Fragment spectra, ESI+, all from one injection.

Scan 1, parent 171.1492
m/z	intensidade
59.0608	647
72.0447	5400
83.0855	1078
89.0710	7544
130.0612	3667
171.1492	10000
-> C9H19N2O+; most likely C9H18N2O as [M+H]+. No structure assigned. Elutes at 20.1 min.
Peaks:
- 171.1492 C9H19N2O+ precursor
- 89.0710 C3H9N2O+
- 83.0855 C6H11+
- 72.0447 C3H6NO+
- 59.0608 C2H7N2+
Structure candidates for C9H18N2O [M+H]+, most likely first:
- 3-Cyclohexyl-1,1-dimethylurea, CN(C)C(=O)NC1CCCCC1 36%
- none of these 64%

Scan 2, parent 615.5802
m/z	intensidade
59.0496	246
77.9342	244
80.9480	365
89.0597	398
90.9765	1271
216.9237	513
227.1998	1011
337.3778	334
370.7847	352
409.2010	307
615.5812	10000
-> The ion is C38H76N2NaO2+. Another ion of the same compound would help confirm this. Elutes at 20.1 min.

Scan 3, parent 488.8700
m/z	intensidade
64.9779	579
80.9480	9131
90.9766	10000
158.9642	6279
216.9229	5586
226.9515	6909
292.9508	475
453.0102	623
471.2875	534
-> Reads as inorganic or metal-containing ion. Elutes at 20.1 min.

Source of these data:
MS platform: Q-Exactive plus
Run details: run type: blank
Title: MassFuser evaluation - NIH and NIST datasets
